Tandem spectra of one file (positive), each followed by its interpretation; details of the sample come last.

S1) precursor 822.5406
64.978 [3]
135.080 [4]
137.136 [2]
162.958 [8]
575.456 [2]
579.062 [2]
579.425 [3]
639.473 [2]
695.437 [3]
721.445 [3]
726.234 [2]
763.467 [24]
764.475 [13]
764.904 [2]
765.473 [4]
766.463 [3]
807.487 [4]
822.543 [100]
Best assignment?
Losses from the precursor: C3H9N to 763.467. Small ions: 135.080 C9H11O+. Formula: undetermined. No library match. Retention 11.2 min.

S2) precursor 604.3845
58.066 [2]
72.082 [3]
87.045 [14] C4H7O2+
163.075 [4]
177.127 [22] C12H17O+ (*Cc1cc(C)c(O)c(C(C)(C)C)c1)
207.102 [77] C12H15O3+
208.104 [10]
249.162 [5]
263.165 [100] C16H23O3+ (*CCOC(=O)CCc1cc(C)c(O)c(C(C)(C)C)c1)
264.167 [18]
265.170 [3]
348.228 [9]
349.231 [3]
475.236 [12]
476.240 [7]
587.413 [3]
588.418 [3]
604.386 [3] C34H54NO8+ precursor
Annotation?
Likely Cc1cc(CCC(=O)OCCOCCOCCOC(=O)CCc2cc(C)c(O)c(C(C)(C)C)c2)cc(C(C)(C)C)c1O (C34H50O8, [M+NH4]+). Retention 11.5 min.
Structure candidates for C34H50O8 [M+NH4]+, most likely first: Cc1cc(CCC(=O)OCCOCCOCCOC(=O)CCc2cc(C)c(O)c(C(C)(C)C)c2)cc(C(C)(C)C)c1O (0.73); Cc1cc(O)c(C(C)(C)C)cc1CCC(=O)OCCOCCOCCOC(=O)CCc1cc(C(C)(C)C)c(O)cc1C (0.05); other (0.22)

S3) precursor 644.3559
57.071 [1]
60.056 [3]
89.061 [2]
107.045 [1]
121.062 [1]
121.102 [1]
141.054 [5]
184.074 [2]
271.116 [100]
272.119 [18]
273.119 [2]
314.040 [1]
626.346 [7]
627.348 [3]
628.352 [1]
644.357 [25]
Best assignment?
Candidate ion formulas, none certain: C34H50N3O9+, score 0.09. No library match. Retention 11.6 min.

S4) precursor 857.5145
57.033 [2] C3H5O+
57.070 [1] C4H9+
81.071 [2] C6H9+
184.073 [2]
283.019 [30] C6H13NaO9P+
415.217 [1]
438.343 [2]
521.242 [1]
575.502 [4]
597.488 [1]
598.488 [3]
622.351 [2]
671.363 [2]
674.502 [1]
724.451 [1]
811.443 [1]
814.562 [1]
857.513 [100] C43H79NaO13P+ precursor
Identity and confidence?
Likely the lipid PI 34:2 (C43H79O13P, [M+Na]+). Retention 11.8 min.

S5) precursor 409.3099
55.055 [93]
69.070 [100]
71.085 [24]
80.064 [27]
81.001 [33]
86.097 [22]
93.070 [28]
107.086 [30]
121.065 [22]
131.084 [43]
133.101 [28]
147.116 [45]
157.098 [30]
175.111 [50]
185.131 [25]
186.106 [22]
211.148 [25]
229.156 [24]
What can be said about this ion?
Small ions: 133.101 C10H13+, 121.065 C8H9O+, 107.086 C8H11+, 93.070 C7H9+, 86.097 C5H12N+, 71.085 C5H11+, 69.070 C5H9+, 55.055 C4H7+. Formula: undetermined. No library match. Retention 12.0 min.

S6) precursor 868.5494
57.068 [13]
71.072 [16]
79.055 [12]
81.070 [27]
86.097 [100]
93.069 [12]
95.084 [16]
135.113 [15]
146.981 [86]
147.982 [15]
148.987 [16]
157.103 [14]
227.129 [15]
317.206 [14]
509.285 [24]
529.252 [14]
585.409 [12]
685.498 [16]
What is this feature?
Small ions: 135.113 C5H15N2O2+, 93.069 C7H9+, 81.070 C6H9+. Formula: undetermined. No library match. Retention 12.0 min.

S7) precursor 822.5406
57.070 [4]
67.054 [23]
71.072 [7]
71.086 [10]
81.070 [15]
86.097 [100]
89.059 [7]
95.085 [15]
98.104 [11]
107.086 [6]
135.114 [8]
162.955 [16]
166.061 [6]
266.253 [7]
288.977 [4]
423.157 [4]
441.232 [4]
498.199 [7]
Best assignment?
Small ions: 107.086 C8H11+, 95.085 C7H11+, 86.097 C5H12N+, 81.070 C6H9+, 71.086 C5H11+. Formula: undetermined. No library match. Retention 12.1 min.

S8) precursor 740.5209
71.086 [4] C5H11+
109.027 [6] C4H6NaO2+
113.132 [6] C8H17+
133.065 [6] C9H9O+
164.008 [43] C2H8NNaO4P+
204.085 [6] C6H15NNaO5+
314.915 [6]
577.517 [6]
578.525 [3]
599.504 [18]
600.504 [4]
601.522 [40]
602.526 [14]
603.538 [11]
660.478 [4]
683.347 [4]
697.480 [5]
740.522 [100] C39H76NNaO8P+ precursor
What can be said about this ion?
Ion formula probably C39H76NNaO8P+. Retention 12.1 min.

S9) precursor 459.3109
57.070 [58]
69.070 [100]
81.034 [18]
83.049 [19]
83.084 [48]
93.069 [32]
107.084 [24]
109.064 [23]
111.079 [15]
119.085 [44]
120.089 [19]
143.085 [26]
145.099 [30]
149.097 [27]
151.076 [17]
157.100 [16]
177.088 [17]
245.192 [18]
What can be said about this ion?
Ion formula probably C28H43O5+. Retention 12.2 min.

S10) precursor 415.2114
55.019 [22] C3H3O+
65.039 [44] C5H5+
73.045 [19]
77.037 [24]
91.054 [100] C7H7+
92.058 [26]
94.073 [30]
97.066 [26]
98.904 [23]
98.974 [27]
104.062 [20] C8H8+•
107.017 [28]
107.084 [22]
117.070 [25] C9H9+
119.086 [94] C9H11+
138.022 [20]
194.099 [19]
230.084 [17]
What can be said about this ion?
Ion formula probably C24H31O6+. Retention 12.4 min.

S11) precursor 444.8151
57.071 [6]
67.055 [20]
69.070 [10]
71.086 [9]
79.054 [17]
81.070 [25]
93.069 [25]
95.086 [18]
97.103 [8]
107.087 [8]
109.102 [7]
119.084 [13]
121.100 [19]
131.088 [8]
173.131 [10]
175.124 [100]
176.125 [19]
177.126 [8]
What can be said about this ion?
Small ions: 93.069 C7H9+, 81.070 C6H9+, 79.054 C6H7+, 69.070 C5H9+, 67.055 C5H7+. Formula: undetermined. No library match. Retention 12.5 min.

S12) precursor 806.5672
81.071 [5] C6H9+
83.086 [4] C6H11+
86.097 [49] C5H12N+
95.085 [5] C7H11+
109.102 [4] C8H13+
146.982 [100] C2H5NaO4P+
147.985 [5]
184.074 [31]
465.240 [5]
467.255 [4]
601.519 [22] C39H69O4+
602.522 [9]
623.502 [46]
624.505 [25]
625.510 [7]
747.496 [12]
748.495 [6]
806.568 [5] C44H82NNaO8P+ precursor
What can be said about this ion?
Likely formula C44H82NO8P ([M+Na]+, ion C44H82NNaO8P+). Retention 12.6 min.

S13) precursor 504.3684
80.054 [5]
89.059 [3]
99.079 [5]
123.077 [7]
131.084 [5]
150.134 [3]
155.082 [3]
173.096 [4] C12H13O+
173.130 [3]
185.133 [4]
189.090 [4]
191.108 [16]
219.214 [6]
245.151 [7]
315.232 [100] C21H31O2+
316.235 [32]
333.241 [22] C21H33O3+
445.274 [5]
What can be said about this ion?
Ion formula probably C30H50NO5+. Retention 12.7 min.

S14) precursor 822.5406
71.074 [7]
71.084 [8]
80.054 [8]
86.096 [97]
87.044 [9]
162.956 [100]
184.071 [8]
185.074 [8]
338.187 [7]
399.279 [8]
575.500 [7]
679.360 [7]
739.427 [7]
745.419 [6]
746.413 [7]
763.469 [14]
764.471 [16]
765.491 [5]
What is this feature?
Small ions: 87.044 C4H7O2+, 86.096 C5H12N+. Formula: undetermined. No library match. Retention 12.8 min.

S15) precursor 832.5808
83.049 [4] C5H7O+
86.097 [11] C5H12N+
184.075 [12] C12H10NO+
211.129 [4]
557.405 [3]
575.504 [45] C37H67O4+
576.501 [12]
577.515 [3] C35H70NaO4+
633.449 [3]
649.516 [11]
650.514 [3]
773.512 [6] C43H75NaO8P+ (loss of C3H9N)
774.518 [3]
775.513 [8] C42H75NNaO8P+•
777.464 [3]
778.320 [3]
800.554 [5] C45H80NNaO7P+ (loss of CH4O)
832.582 [100] C46H84NNaO8P+ precursor
What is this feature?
Likely the lipid PC 38:4 (C46H84NO8P, [M+Na]+). This ion alone may not settle the call. Retention 12.9 min.

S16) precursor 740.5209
55.055 [13] C4H7+
57.070 [17] C4H9+
71.086 [12] C5H11+
81.070 [23] C6H9+
83.086 [25] C6H11+
95.085 [33] C7H11+
97.102 [14] C7H13+
109.101 [18] C8H13+
120.967 [84]
149.133 [13] C11H17+
164.008 [100] C2H8NNaO4P+
247.243 [11] C18H31+
265.252 [26] C18H33O+
577.517 [29] C35H70NaO4+
578.520 [14]
599.498 [23]
600.501 [12]
603.533 [58] C37H72NaO4+
What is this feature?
Likely formula C39H76NO8P ([M+Na]+, ion C39H76NNaO8P+). Likely class: Glycerophospholipids. Retention 12.9 min.

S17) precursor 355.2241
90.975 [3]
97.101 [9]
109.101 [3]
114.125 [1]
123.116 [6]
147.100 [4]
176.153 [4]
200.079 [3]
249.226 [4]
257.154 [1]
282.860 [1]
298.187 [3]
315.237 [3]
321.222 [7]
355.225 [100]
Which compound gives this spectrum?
Ion formula probably C21H32NaO3+. This ion alone may not settle the call. Retention 13.0 min.

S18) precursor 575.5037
57.069 [8] C4H9+
67.053 [8] C5H7+
69.069 [11] C5H9+
71.085 [10] C5H11+
81.069 [15]
83.084 [7]
85.100 [8] C6H13+
93.069 [4]
95.085 [15] C7H11+
97.100 [6]
109.100 [8] C8H13+
121.100 [4]
123.115 [5]
135.116 [3]
137.131 [5]
239.236 [9]
263.236 [7]
575.503 [100] C37H67O4+ precursor
What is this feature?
Ion formula probably C37H67O4+. A better scan would help confirm this. Retention 13.0 min.

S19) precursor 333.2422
55.054 [14] C4H7+
57.070 [57] C4H9+
69.069 [100] C5H9+
81.068 [34]
83.085 [37] C6H11+
93.068 [29]
95.084 [42]
97.027 [14]
107.086 [24] C8H11+
133.099 [14]
135.116 [20]
147.114 [20]
149.131 [88] C11H17+
150.136 [14]
159.117 [18] C12H15+
175.111 [17] C12H15O+
191.106 [30] C12H15O2+
215.141 [14]
What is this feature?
Ion formula probably C21H33O3+. Retention 13.1 min.

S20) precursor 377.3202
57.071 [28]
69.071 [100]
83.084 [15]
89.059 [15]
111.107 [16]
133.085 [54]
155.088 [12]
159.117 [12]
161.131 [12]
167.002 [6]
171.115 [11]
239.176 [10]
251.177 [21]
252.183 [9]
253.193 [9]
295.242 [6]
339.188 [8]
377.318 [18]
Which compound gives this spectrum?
Small ions: 159.117 C12H15+, 89.059 C4H9O2+. Formula: undetermined. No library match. Retention 13.1 min.

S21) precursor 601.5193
55.054 [12] C4H7+
69.070 [8] C5H9+
81.070 [14] C6H9+
83.085 [14] C6H11+
95.085 [20] C7H11+
97.100 [16] C7H13+
109.101 [9] C8H13+
110.104 [5]
135.117 [8] C10H15+
136.120 [5]
137.134 [5]
177.126 [6]
189.162 [7]
198.127 [21]
263.166 [11]
265.252 [33] C18H33O+
266.256 [7]
601.520 [100] C39H69O4+ precursor
What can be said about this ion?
Ion formula probably C39H69O4+. Retention 13.1 min.

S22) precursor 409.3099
55.055 [78] C4H7+
67.055 [20] C5H7+
69.071 [100] C5H9+
79.054 [15] C6H7+
81.070 [36] C6H9+
82.076 [11]
83.086 [14] C6H11+
91.055 [24] C7H7+
93.070 [40] C7H9+
95.086 [23] C7H11+
105.069 [12]
109.065 [14] C7H9O+
119.086 [10] C9H11+
128.062 [26] C10H8+•
143.086 [12] C11H11+
173.096 [11] C12H13O+
195.115 [10]
225.163 [15]
Which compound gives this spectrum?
Ion formula probably C28H41O2+. Retention 13.2 min.

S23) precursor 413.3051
57.070 [14] C4H9+
69.070 [77] C5H9+
89.059 [5]
119.085 [100] C9H11+
125.130 [8]
133.063 [6]
133.100 [9] C10H13+
145.065 [5] C10H9O+
147.064 [7]
151.075 [10] C9H11O2+
165.090 [26] C10H13O2+
175.111 [9] C12H15O+
175.147 [11]
207.103 [12]
231.137 [6] C15H19O2+
343.253 [6]
395.295 [12] C27H39O2+ (loss of H2O)
413.304 [42] C27H41O3+ precursor
Which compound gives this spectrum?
Likely formula C27H40O3 ([M+H]+, ion C27H41O3+). Retention 13.4 min.
Structure candidates for C27H40O3 [M+H]+, most likely first: COC1=CC(=O)C2C(=O)C1(CC=C(C)C)CC(CC=C(C)C)C2(C)CCC=C(C)C (0.07); COC1=C(CC=C(C)C)C(=O)C2(CC=C(C)C)CC(CC=C(C)C)C(C)(C)C1C2=O (0.05); COC1=CC(=O)C2(CC=C(C)C)CC(CC=C(C)C)C(C)(C)C1(CC=C(C)C)C2=O (0.03); other (0.85)

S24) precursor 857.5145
81.071 [3]
95.084 [3]
175.151 [3]
283.020 [36] C6H13NaO9P+
284.024 [4]
536.791 [2]
559.243 [2]
575.505 [4] C37H67O4+
576.511 [2]
577.270 [3]
577.512 [2]
578.530 [2]
597.489 [3] C39H65O4+
598.489 [4]
601.521 [2]
797.471 [3]
853.524 [4]
857.518 [100] C43H79NaO13P+ precursor
Which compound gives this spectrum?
Likely the lipid PI 34:2 (C43H79O13P, [M+Na]+). Retention 13.5 min.

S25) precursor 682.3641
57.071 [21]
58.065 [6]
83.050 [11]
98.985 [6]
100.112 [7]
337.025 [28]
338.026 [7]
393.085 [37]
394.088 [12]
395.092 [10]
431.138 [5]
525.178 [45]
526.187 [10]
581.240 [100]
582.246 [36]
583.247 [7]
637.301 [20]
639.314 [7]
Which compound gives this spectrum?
Small ions: 100.112 C6H14N+, 58.065 C3H8N+. Formula: undetermined. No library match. Retention 13.5 min.

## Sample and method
Organism or sample type: Tolypocladium inflatum
Instrument: 6545 Q-TOF LC/MS
Preparation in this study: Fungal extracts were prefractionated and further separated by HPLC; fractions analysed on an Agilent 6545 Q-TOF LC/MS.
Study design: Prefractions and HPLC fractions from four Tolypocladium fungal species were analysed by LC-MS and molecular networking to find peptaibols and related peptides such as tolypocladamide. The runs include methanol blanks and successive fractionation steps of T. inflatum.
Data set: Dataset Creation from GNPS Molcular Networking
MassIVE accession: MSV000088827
